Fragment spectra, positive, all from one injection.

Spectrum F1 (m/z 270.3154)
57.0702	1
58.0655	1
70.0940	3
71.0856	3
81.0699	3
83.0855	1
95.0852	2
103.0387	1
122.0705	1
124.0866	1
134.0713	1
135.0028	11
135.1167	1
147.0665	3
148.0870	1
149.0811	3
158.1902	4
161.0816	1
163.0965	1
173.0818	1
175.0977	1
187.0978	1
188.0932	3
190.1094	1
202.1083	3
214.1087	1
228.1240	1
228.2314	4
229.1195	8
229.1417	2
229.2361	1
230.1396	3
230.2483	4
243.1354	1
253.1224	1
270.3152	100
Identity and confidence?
Best ion formula, uncertain: C18H40N+. The call may need more than this one scan. RT 11.2 min.

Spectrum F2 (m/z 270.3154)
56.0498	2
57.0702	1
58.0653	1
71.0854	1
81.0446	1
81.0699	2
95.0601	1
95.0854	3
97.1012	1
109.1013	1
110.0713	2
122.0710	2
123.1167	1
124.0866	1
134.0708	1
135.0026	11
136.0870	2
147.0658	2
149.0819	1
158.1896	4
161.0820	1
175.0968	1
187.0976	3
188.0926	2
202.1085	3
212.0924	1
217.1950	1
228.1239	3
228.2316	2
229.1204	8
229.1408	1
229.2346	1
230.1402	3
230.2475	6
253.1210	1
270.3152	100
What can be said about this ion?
Best ion formula, uncertain: C18H40N+. The call may need more than this one scan. RT 11.8 min.

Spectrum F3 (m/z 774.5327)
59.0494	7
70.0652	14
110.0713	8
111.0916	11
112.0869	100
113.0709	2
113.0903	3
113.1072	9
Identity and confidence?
Small ions: 113.1072 C6H13N2+, 112.0869 C5H10N3+, 111.0916 C6H11N2+, 110.0713 C5H8N3+, 70.0652 C4H8N+, 59.0494 C3H7O+. Formula: undetermined. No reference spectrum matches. RT 11.3 min.

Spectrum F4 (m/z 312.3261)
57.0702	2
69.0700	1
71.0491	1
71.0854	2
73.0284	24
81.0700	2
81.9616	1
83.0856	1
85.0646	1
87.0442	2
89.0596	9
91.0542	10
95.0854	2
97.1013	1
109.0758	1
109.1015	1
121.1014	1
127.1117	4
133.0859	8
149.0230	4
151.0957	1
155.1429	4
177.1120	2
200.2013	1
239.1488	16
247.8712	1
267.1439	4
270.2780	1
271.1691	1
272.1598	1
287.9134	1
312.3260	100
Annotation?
Best ion formula, uncertain: C20H42NO+. The call may need more than this one scan. RT 10.7 min.

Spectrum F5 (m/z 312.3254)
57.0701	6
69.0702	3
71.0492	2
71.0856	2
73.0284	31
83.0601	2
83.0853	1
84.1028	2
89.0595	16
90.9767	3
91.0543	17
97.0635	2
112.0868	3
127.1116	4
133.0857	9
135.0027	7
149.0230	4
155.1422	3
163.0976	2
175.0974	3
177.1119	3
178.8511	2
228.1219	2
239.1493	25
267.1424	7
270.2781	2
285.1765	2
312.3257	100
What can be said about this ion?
Small ions: 127.1116 C8H15O+, 112.0868 C5H10N3+, 91.0543 C7H7+, 89.0595 C4H9O2+, 73.0284 C3H5O2+, 71.0856 C5H11+, 69.0702 C5H9+, 57.0701 C4H9+. Possible markers: 91.0543 (benzyl or tropylium), 89.0595 (polyethylene glycol unit). Formula: undetermined. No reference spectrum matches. RT 11.7 min.

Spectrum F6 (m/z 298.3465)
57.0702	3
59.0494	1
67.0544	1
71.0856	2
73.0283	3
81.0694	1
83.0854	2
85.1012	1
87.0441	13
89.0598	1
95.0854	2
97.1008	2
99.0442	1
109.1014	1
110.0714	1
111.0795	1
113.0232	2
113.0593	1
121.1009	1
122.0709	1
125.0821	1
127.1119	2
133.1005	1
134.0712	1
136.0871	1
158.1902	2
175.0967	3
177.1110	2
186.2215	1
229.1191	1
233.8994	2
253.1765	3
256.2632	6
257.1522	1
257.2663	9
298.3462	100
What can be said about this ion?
Small ions: 158.1902 C10H24N+, 97.1008 C7H13+, 95.0854 C7H11+, 89.0598 C4H9O2+, 87.0441 C4H7O2+, 85.1012 C6H13+, 83.0854 C6H11+, 81.0694 C6H9+, 73.0283 C3H5O2+, 71.0856 C5H11+, 67.0544 C5H7+, 59.0494 C3H7O+, 57.0702 C4H9+. Formula: undetermined. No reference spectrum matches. RT 10.5 min.

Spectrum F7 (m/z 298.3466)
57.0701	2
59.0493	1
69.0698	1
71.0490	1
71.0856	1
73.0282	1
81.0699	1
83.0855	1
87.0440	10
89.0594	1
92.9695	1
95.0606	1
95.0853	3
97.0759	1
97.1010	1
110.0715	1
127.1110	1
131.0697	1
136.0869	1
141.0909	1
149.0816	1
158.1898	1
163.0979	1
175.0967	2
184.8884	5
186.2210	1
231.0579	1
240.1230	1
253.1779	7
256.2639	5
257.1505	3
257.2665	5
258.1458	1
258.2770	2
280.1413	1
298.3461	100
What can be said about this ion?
Best ion formula, uncertain: C20H44N+. RT 11.5 min.

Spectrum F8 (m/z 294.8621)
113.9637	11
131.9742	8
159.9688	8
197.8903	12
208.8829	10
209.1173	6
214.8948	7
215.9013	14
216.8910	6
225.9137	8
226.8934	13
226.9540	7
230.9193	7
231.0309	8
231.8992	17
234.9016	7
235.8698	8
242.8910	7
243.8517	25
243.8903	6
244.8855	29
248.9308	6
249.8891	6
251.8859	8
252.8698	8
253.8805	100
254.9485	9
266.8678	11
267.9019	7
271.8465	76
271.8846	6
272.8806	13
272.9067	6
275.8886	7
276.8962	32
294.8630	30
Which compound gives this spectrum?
Likely inorganic or metal-containing ion. Confidence 0.80. RT 12.4 min.

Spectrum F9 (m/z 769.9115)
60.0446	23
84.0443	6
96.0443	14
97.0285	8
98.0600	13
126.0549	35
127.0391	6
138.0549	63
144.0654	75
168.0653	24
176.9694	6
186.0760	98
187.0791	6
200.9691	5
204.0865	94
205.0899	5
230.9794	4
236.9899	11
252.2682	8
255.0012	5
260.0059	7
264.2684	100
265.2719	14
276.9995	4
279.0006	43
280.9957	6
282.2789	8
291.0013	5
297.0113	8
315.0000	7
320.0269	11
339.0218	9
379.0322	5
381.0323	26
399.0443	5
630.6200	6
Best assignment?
Small ions: 168.0653 C8H10NO3+, 144.0654 C6H10NO3+, 138.0549 C7H8NO2+, 127.0391 C6H7O3+, 126.0549 C6H8NO2+, 98.0600 C5H8NO+, 97.0285 C5H5O2+, 96.0443 C5H6NO+, 84.0443 C4H6NO+, 60.0446 C2H6NO+. Formula: undetermined. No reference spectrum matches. RT 12.1 min.

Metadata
Source given for the study: built environment
Instrument: Q Exactive
Sample metadata: surface location: garbage_can; extract: 50% ethanol; method: C18 positive ESI Q Exactive Plus; material: metal surface swab; setting: research building
Dataset: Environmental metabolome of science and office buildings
